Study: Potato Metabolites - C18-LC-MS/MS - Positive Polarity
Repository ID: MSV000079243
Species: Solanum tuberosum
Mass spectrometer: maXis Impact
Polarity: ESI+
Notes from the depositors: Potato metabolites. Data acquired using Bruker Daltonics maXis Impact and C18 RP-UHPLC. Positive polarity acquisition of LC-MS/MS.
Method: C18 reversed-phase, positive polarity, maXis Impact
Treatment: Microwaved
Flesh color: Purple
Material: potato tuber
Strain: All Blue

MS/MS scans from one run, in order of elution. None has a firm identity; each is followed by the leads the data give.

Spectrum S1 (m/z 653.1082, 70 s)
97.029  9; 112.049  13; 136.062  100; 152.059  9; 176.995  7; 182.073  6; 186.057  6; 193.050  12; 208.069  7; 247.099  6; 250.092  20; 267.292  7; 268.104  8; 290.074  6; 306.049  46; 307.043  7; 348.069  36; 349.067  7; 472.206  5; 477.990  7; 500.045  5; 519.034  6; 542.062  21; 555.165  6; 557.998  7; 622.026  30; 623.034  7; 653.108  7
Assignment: Likely formula C19H26N8O14P2 ([M+H]+, ion C19H27N8O14P2+).
Chance of each structure for C19H26N8O14P2 [M+H]+: Nc1ccn(C2OC(COP(=O)(O)OC3C(CO)OC(n4cnc5c(N)ncnc54)C3O)C(OP(=O)(O)O)C2O)c(=O)n1 (20%); Nc1ccn(C2OC(CO)C(OP(=O)(O)OP(=O)(O)OCC3OC(n4cnc5c(N)ncnc54)C(O)C3O)C2O)c(=O)n1 (7%); Nc1ccn(C2OC(COP(=O)(OC3C(CO)OC(n4cnc5c(N)ncnc54)C3O)OP(=O)(O)O)C(O)C2O)c(=O)n1 (5%); Nc1ccn(C2OC(COP(=O)(O)OC3C(CO)OC(n4cnc5c(N)ncnc54)C3OP(=O)(O)O)C(O)C2O)c(=O)n1 (5%); Nc1ccn(C2OC(COP(=O)(O)O)C(OP(=O)(O)OCC3OC(n4cnc5c(N)ncnc54)C(O)C3O)C2O)c(=O)n1 (in silico) (4%); not listed (59%)
Annotated peaks: 97.029: C5H5O2+; 136.062: C5H6N5+; 653.108: C19H27N8O14P2+ precursor

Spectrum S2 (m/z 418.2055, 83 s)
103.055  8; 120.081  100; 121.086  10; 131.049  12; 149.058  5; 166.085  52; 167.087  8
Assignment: By mass alone: 120.081 C8H10N+, 103.055 C8H7+.

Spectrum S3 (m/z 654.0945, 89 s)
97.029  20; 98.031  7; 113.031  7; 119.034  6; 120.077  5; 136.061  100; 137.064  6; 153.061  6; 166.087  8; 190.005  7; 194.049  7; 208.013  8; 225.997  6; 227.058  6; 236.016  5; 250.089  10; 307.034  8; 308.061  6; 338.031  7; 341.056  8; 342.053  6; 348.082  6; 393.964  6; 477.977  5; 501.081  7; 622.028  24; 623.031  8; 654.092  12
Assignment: Likely formula C19H25N7O15P2 ([M+H]+, ion C19H26N7O15P2+).
Chance of each structure for C19H25N7O15P2 [M+H]+: Nc1ncnc2c1ncn2C1OC(CO)C(OP(=O)(O)OCC2OC(n3ccc(=O)[nH]c3=O)C(O)C2OP(=O)(O)O)C1O (22%); Nc1ncnc2c1ncn2C1OC(COP(=O)(OCC2OC(n3ccc(=O)[nH]c3=O)C(O)C2O)OP(=O)(O)O)C(O)C1O (7%); Nc1ncnc2c1ncn2C1OC(COP(=O)(O)OP(=O)(O)OCC2OC(n3ccc(=O)[nH]c3=O)C(O)C2O)C(O)C1O (5%); Nc1ncnc2c1ncn2C1OC(COP(=O)(O)C2(O)C(CO)OC(n3ccc(=O)[nH]c3=O)C2OP(=O)(O)O)C(O)C1O (4%); Nc1ncnc2c1ncn2C1OC(CO)C(OP(=O)(OCC2OC(n3ccc(=O)[nH]c3=O)C(O)C2O)OP(=O)(O)O)C1O (4%); not listed (58%)
Annotated peaks: 97.029: C5H5O2+; 119.034: C4H7O4+; 120.077: C3H10N3O2+; 166.087: C9H12NO2+; 654.092: C19H26N7O15P2+ precursor

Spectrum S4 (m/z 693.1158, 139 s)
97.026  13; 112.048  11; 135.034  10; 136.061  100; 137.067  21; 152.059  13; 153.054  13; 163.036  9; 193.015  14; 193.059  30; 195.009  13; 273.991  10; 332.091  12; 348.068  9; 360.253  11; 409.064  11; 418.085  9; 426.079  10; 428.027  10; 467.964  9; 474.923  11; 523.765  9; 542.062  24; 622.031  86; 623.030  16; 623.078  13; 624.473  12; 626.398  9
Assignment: Tentative composition C20H27N10O14P2+. Class: Purine nucleotides.
Chance of each structure for C20H26N10O14P2 [M+H]+: Nc1nc2c(ncn2C2OC(COP(=O)(O)OC3C(COP(=O)(O)O)OC(n4cnc5c(N)ncnc54)C3O)C(O)C2O)c(=O)[nH]1 (14%); Guanosine diphosphate adenosine, Nc1nc(=O)c2ncn(C3OC(COP(=O)(O)OC4C(CO)OC(n5cnc6c(N)ncnc65)C4OP(=O)(O)O)C(O)C3O)c2[nH]1 (10%); Nc1ncnc2c1ncn2C1OC(COP(=O)(O)OP(=O)(O)OCC2OC(Nc3nc4nc[nH]c4c(=O)[nH]3)C(O)C2O)C(O)C1O (6%); Nc1nc2c(ncn2C2OC(CO)C(O)C2OP(=O)(O)OCC2OC(n3cnc4c(N)ncnc43)C(O)C2OP(=O)(O)O)c(=O)[nH]1 (4%); Nc1nc2c(ncn2C2OC(COP(=O)(OCC3OC(n4cnc5c(N)ncnc54)C(O)C3O)OP(=O)(O)O)C(O)C2O)c(=O)[nH]1 (3%); not listed (63%)
Annotated peaks: 622.031: C15H16N10O14P2+•; 623.078: C16H21N10O13P2+ loss of C4H6O

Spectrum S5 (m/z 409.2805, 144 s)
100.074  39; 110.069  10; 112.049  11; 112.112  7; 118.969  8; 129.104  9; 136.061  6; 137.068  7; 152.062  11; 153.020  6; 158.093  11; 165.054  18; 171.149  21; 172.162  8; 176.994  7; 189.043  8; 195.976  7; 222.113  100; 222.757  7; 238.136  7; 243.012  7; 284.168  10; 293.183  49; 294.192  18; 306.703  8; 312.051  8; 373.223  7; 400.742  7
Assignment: By mass alone: 112.112 C7H14N+, 112.049 C4H6N3O+. Ranked ion formulas (unconfirmed): C21H37N4O4+, score 0.09.

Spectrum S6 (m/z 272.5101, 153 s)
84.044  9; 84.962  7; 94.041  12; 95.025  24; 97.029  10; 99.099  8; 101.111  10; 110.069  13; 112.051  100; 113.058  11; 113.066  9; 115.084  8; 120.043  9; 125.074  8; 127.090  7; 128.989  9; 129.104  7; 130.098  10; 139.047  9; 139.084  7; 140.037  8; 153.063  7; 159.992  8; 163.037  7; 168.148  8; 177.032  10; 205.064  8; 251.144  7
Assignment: No confident match or formula.

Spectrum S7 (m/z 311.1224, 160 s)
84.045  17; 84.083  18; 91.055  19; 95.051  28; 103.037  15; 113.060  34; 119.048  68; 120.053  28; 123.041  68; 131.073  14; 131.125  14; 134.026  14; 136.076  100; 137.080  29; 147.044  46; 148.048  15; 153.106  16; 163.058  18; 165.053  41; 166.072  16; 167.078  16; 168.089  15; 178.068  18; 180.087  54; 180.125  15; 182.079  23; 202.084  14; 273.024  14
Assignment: [M+H]+ of C14H18N2O6; probably Glutamyltyrosine, NC(CCC(=O)NC(Cc1ccc(O)cc1)C(=O)O)C(=O)O or a near isomer. Class: Carboxylic acids and derivatives.
Chance of each structure for C14H18N2O6 [M+H]+: Glutamyltyrosine, NC(CCC(=O)NC(Cc1ccc(O)cc1)C(=O)O)C(=O)O (45%); alpha-Glutamyl-Tyrosine, NC(CCC(=O)O)C(=O)NC(Cc1ccc(O)cc1)C(=O)O (7%); tyrosylglutamic acid, NC(Cc1ccc(O)cc1)C(=O)NC(CCC(=O)O)C(=O)O (4%); not listed (44%)
Annotated peaks: 84.045: C4H6NO+; 91.055: C7H7+; 113.060: C6H9O2+ loss of C8H10N2O4; 131.073: C9H9N+•; 136.076: C8H10NO+ loss of C6H9NO5; 147.044: C9H7O2+ loss of C5H12N2O4; 166.072: C5H12NO5+ loss of C9H7NO; 168.089: C8H12N2O2+•; 180.087: C6H14NO5+ loss of C8H5NO; 180.125: C10H16N2O+•

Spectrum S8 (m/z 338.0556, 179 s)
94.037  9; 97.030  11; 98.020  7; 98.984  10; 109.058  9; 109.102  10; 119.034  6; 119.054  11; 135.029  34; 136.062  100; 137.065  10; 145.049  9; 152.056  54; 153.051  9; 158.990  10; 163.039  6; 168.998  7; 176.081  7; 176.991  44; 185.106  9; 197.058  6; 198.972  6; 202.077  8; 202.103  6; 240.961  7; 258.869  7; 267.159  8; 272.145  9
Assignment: By mass alone: 109.102 C8H13+.

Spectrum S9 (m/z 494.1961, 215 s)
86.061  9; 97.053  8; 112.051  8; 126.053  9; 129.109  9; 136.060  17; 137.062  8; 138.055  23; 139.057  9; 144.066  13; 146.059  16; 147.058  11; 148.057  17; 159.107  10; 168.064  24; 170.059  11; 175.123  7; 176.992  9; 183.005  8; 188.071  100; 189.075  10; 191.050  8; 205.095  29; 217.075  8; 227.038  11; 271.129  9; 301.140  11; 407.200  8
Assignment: By mass alone: 144.066 C6H10NO3+.

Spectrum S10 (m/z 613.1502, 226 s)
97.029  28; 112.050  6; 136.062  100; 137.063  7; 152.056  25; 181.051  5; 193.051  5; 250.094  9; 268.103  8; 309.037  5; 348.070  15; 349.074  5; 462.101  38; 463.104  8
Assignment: Likely formula C20H25N10O11P ([M+H]+, ion C20H26N10O11P+). Class: Purine nucleotides.
Chance of each structure for C20H25N10O11P [M+H]+: Nc1nc2c(ncn2C2OC(CO)C(O)C2OP(=O)(O)OCC2OC(n3cnc4c(N)ncnc43)C(O)C2O)c(=O)[nH]1 (24%); Nc1nc2c(ncn2C2OC(COP(=O)(O)OC3C(CO)OC(n4cnc5c(N)ncnc54)C3O)C(O)C2O)c(=O)[nH]1 (17%); Nc1nc2c(ncn2C2OC(CO)C(OP(=O)(O)OCC3OC(n4cnc5c(N)ncnc54)C(O)C3O)C2O)c(=O)[nH]1 (7%); Nc1nc2c(ncn2C2OC(COP(=O)(O)OCC3OC(n4cnc5c(N)ncnc54)C(O)C3O)C(O)C2O)c(=O)[nH]1 (3%); not listed (49%)
Annotated peaks: 97.029: C5H5O2+; 112.050: C4H6N3O+; 136.062: C5H6N5+

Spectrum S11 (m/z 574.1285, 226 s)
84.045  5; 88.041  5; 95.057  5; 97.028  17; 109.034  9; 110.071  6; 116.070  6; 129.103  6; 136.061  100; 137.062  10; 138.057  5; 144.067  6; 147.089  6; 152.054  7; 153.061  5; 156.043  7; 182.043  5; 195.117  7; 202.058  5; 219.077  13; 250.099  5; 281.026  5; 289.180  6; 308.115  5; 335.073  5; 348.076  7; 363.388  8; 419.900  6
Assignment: Likely formula C19H24N7O12P ([M+H]+, ion C19H25N7O12P+).
Chance of each structure for C19H24N7O12P [M+H]+: Uridylyladenosine, Nc1ncnc2c1ncn2C1OC(COP(=O)(O)OC2C(CO)OC(n3ccc(=O)[nH]c3=O)C2O)C(O)C1O (20%); Nc1ncnc2c1ncn2C1OC(CO)C(OP(=O)(O)OCC2OC(n3ccc(=O)[nH]c3=O)C(O)C2O)C1O (18%); Nc1ncnc2c1ncn2C1OC(COP(=O)(O)OC2C(O)C(CO)OC2n2ccc(O)nc2=O)C(O)C1O (7%); Nc1ncnc2c1ncn2C1OC(CC2(n3ccc(=O)[nH]c3=O)OC(COP(=O)(O)O)C(O)C2O)C(O)C1O (6%); Nc1ncnc2c1ncn2C1OC(CC(OP(=O)(O)O)C2OC(n3ccc(=O)[nH]c3=O)C(O)C2O)C(O)C1O (4%); not listed (45%)
Annotated peaks: 84.045: C4H6NO+; 97.028: C5H5O2+; 110.071: C5H8N3+; 116.070: C5H10NO2+; 152.054: C4H10NO5+

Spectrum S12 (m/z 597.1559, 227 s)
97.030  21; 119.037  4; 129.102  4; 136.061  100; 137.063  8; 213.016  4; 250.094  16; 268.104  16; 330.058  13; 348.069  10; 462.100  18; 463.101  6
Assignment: Tentatively Nc1ncnc2c1ncn2C1OC(COP(=O)(O)OC2C(CO)OC(n3cnc4c(N)ncnc43)C2O)C(O)C1O or a related isomer (C20H25N10O10P, [M+H]+). Class: Purine nucleotides.
Chance of each structure for C20H25N10O10P [M+H]+: Nc1ncnc2c1ncn2C1OC(COP(=O)(O)OC2C(CO)OC(n3cnc4c(N)ncnc43)C2O)C(O)C1O (32%); Nc1ncnc2c1ncn2C1OC(COP(=O)(O)OC2C(O)C(CO)OC2n2cnc3c(N)ncnc32)C(O)C1O (10%); Nc1ncnc2c1ncn2C1OC(COP(=O)(O)OCC2OC(n3cnc4c(N)ncnc43)C(O)C2O)C(O)C1O (4%); COC1OC(n2cnc3c(N)ncnc32)C(O)C1OP(=O)(O)OCC1OC(n2cnc3c(N)ncnc32)C(O)C1O (4%); not listed (50%)

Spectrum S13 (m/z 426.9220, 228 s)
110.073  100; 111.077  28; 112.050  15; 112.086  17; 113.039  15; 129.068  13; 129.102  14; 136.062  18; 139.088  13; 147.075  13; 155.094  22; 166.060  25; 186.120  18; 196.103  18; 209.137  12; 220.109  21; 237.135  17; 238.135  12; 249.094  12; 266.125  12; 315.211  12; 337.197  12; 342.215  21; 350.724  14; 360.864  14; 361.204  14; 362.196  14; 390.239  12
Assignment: By mass alone: 139.088 C7H11N2O+, 113.039 C9H5+.

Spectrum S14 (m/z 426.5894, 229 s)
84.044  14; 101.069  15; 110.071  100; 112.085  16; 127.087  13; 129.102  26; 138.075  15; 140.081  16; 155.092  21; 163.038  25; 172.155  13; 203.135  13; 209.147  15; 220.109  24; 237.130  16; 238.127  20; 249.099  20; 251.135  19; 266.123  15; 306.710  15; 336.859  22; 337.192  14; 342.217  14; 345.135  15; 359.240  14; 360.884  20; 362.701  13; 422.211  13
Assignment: By mass alone: 172.155 C7H18N5+, 127.087 C6H11N2O+, 84.044 C4H6NO+.

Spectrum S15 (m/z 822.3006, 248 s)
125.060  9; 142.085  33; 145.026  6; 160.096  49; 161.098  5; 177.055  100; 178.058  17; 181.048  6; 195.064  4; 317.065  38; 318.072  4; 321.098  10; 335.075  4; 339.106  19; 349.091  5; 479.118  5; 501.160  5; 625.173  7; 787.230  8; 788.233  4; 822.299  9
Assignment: Tentative composition C35H52NO21+.
Annotated peaks: 125.060: C7H9O2+; 142.085: C7H12NO2+; 160.096: C7H14NO3+; 177.055: C10H9O3+; 181.048: C9H9O4+; 195.064: C10H11O4+; 317.065: C16H13O7+; 321.098: C16H17O7+; 335.075: C16H15O8+; 339.106: C16H19O8+; 349.091: C17H17O8+; 479.118: C22H23O12+; 501.160: C22H29O13+; 822.299: C35H52NO21+ precursor
